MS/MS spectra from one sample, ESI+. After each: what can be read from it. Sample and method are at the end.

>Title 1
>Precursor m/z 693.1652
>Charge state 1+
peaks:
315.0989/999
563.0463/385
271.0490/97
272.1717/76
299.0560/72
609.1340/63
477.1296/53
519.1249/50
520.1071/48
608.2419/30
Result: Ranked ion formulas (unconfirmed): C30H30N4NaO14+, score 0.15. Retention time: 52.3 min. CE 35.

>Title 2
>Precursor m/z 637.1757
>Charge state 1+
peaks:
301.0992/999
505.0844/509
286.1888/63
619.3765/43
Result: Best ion formula, uncertain: C29H33O16+. A better scan would help confirm this. Retention time: 53.0 min. CE 35.

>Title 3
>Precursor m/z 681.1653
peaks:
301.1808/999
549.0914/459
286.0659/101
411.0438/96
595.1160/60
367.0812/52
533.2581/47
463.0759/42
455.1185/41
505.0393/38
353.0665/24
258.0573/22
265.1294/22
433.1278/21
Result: Ranked ion formulas (unconfirmed): C24H34N4O17P+, score 0.09. The spectrum may be mixed. Retention time: 53.0 min. CE 35.

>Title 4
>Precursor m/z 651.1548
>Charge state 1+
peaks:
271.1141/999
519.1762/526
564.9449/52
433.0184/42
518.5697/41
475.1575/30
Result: Ranked ion formulas (unconfirmed): C23H32N4O16P+, score 0.10. Retention time: 53.0 min. CE 35.

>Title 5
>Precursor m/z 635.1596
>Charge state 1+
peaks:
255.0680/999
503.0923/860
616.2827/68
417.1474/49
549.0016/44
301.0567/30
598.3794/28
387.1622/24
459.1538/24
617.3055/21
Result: Ranked ion formulas (unconfirmed): C23H32N4O15P+, score 0.17. Retention time: 53.5 min. CE 35.

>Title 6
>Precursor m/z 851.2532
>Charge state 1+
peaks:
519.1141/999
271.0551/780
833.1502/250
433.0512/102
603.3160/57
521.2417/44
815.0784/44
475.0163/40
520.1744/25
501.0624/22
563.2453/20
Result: Best ion formula, uncertain: C44H44NaO16+. A better scan would help confirm this. Retention time: 53.5 min. CE 35.
Fragment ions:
  475.0163: C20H11O14+
  519.1141: C24H23O13+

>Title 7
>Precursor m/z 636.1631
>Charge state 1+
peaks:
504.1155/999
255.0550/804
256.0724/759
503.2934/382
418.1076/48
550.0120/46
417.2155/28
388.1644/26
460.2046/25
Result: Ranked ion formulas (unconfirmed): C20H35N3O18P+, score 0.31. Retention time: 53.6 min. CE 35.

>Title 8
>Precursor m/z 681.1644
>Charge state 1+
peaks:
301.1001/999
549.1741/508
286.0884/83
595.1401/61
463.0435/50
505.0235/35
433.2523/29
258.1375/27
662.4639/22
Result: Ranked ion formulas (unconfirmed): C24H34N4O17P+, score 0.16. Retention time: 53.9 min. CE 35.

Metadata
Listed for the study as a whole: Petroselinum crispum, blank sample
Instrument: LTQ-FT (Thermo Fisher Scientific)
Sample metadata: cultivar: Paramount; treatment: greenhouse grown; organism: Petroselinum crispum; tissue: shoot
Data set: LC-MS analysis of parsley
